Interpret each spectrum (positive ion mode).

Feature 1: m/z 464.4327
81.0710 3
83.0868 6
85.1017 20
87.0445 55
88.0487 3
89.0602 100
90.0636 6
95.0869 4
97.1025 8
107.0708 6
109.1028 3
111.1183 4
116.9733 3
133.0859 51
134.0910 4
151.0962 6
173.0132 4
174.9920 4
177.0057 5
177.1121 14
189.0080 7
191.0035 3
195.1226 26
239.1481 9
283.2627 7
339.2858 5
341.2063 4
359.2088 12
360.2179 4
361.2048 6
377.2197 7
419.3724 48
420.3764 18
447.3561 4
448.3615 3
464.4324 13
Fragments with one fitting formula: 133.0859 C6H13O3+, 107.0708 C4H11O3+, 89.0602 C4H9O2+, 87.0445 C4H7O2+, 85.1017 C6H13+. Possible markers: 133.0859 (polyethylene glycol unit), 89.0602 (polyethylene glycol unit). Formula: undetermined. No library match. It comes off at 363 s.

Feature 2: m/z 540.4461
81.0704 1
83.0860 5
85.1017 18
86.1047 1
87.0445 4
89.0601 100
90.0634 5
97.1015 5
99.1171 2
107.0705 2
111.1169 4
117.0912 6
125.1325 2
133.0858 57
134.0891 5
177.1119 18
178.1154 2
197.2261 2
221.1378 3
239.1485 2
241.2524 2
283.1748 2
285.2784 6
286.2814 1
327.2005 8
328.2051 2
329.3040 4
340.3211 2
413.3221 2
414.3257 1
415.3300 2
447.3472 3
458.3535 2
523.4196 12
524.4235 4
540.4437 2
[M+NH4]+ of C28H58O8; a weak lead is CCCCCCCCCCCCCCOCCOCCOCCOCCOCCOCCOCCO or something close to it. Class: Organooxygen compounds. Estimated probability 0.53. It comes off at 363 s.
Chance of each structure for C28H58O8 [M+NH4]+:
- CCCCCCCCCCCCCCOCCOCCOCCOCCOCCOCCOCCO: 53%
- none of these: 47%
Peaks:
- 83.0860 C6H11+
- 85.1017 C6H13+
- 87.0445 C4H7O2+
- 97.1015 C7H13+
- 117.0912 C6H13O2+
- 285.2784 C18H37O2+
- 327.2005 C14H31O8+
- 523.4196 C28H59O8+
- 540.4437 C28H62NO8+ (precursor)

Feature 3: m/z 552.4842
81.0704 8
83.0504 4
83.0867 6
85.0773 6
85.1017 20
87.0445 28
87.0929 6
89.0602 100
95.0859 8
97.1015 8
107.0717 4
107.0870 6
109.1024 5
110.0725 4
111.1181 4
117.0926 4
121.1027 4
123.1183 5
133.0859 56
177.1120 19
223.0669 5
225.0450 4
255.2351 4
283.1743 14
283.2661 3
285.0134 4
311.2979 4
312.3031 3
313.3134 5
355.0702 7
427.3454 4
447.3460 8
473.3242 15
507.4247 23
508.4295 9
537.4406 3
Likely formula C30H62O7 ([M+NH4]+, ion C30H66NO7+). A better scan would help confirm this. Estimated probability 0.78. It comes off at 363 s.
Chance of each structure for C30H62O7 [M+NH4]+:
- CCCCCCCCCCCCOCC(C)OCC(C)OCC(C)OCC(C)OCC(C)OCC(C)O: 30%
- none of these: 70%
Peaks:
- 81.0704 C6H9+
- 85.1017 C6H13+
- 87.0445 C4H7O2+
- 95.0859 C7H11+
- 97.1015 C7H13+
- 283.1743 C12H27O7+
- 507.4247 C28H59O7+

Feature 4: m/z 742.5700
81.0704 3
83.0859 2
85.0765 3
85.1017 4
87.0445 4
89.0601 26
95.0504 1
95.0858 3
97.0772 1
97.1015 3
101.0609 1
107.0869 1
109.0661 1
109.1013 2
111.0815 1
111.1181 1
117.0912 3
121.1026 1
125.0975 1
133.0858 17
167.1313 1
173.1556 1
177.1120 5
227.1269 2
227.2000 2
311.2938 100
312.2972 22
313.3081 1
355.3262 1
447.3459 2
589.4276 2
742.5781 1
[M+NH4]+ of C38H76O12; a weak lead is CCCCCCCCCCCCCCCCCC(=O)OCCOCCOCCOCCOCCOCCOCCOCCOCCOCCO or something close to it. Class: Fatty Acyls. Estimated probability 0.67. It comes off at 363 s.
Chance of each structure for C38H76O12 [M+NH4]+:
- CCCCCCCCCCCCCCCCCC(=O)OCCOCCOCCOCCOCCOCCOCCOCCOCCOCCO: 67%
- none of these: 33%
Peaks:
- 85.1017 C6H13+
- 87.0445 C4H7O2+
- 89.0601 C4H9O2+
- 133.0858 C6H13O3+
- 177.1120 C8H17O4+
- 311.2938 C20H39O2+

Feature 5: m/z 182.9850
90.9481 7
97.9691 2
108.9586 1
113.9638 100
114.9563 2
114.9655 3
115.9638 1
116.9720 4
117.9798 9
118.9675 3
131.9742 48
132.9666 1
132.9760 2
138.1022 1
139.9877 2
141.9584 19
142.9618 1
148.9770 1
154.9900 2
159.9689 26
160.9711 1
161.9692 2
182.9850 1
Reads as inorganic or metal-containing ion. Estimated probability 0.80. It comes off at 364 s.

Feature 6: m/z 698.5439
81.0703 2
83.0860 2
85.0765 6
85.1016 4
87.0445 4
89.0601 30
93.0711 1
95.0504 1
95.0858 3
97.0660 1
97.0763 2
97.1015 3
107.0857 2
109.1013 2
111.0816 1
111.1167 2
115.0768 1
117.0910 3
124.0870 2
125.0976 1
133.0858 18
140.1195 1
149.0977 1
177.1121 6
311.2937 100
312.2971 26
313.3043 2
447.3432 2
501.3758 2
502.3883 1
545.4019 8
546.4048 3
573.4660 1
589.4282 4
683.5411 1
Likely CCCCCCCCCCCCCCCCCC(=O)OCCOCCOCCOCCOCCOCCOCCOCCOCCO or a close isomer (C36H72O11, [M+NH4]+). Class: Fatty Acyls. Estimated probability 0.72. It comes off at 364 s.
Chance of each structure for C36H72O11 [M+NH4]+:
- CCCCCCCCCCCCCCCCCC(=O)OCCOCCOCCOCCOCCOCCOCCOCCOCCO: 72%
- none of these: 28%
Peaks:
- 85.1016 C6H13+
- 89.0601 C4H9O2+
- 133.0858 C6H13O3+
- 177.1121 C8H17O4+
- 311.2937 C20H39O2+

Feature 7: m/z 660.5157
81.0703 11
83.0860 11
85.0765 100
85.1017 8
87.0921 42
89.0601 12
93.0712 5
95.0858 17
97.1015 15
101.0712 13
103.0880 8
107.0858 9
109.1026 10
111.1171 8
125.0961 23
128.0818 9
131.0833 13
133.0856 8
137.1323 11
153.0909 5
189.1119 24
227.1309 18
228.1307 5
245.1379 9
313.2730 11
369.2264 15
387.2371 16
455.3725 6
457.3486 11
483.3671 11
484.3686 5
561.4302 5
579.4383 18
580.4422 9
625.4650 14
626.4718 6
Fragments with one fitting formula: 137.1323 C10H17+, 128.0818 C5H10N3O+, 111.1171 C8H15+, 107.0858 C8H11+, 101.0712 C4H9N2O+, 97.1015 C7H13+, 95.0858 C7H11+, 89.0601 C4H9O2+, 87.0921 C4H11N2+, 85.1017 C6H13+, 85.0765 C4H9N2+, 83.0860 C6H11+, 81.0703 C6H9+. Formula: undetermined. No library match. It comes off at 364 s.

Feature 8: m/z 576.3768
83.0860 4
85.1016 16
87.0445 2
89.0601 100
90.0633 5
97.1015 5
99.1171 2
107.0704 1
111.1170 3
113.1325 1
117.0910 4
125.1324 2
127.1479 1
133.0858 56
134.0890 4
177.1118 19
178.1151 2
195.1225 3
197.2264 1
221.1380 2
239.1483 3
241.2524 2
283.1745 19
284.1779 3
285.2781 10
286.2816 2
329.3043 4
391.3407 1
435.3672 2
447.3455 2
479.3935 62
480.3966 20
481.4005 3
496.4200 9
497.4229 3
[M+NH4]+ of C26H54O10S; a weak lead is CCCCCCCCCCCCCCOCCOCCOCCOCCOCCOCCOS(=O)(=O)O or something close to it. Class: Organic sulfuric acids and derivatives. Estimated probability 0.54. It comes off at 364 s.
Chance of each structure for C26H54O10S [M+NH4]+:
- CCCCCCCCCCCCCCOCCOCCOCCOCCOCCOCCOS(=O)(=O)O: 54%
- none of these: 46%
Peaks:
- 85.1016 C6H13+
- 89.0601 C4H9O2+
- 97.1015 C7H13+
- 133.0858 C6H13O3+
- 177.1118 C8H17O4+
- 283.1745 C12H27O7+
- 285.2781 C18H37O2+
- 329.3043 C20H41O3+
- 479.3935 C26H55O7+

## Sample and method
Listed for the study as a whole: Homo sapiens, environmental samples
Acquired on: Orbitrap (Q-Exactive)
Preparation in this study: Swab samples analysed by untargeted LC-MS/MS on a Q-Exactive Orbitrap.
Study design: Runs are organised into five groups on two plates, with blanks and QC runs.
Material: swab
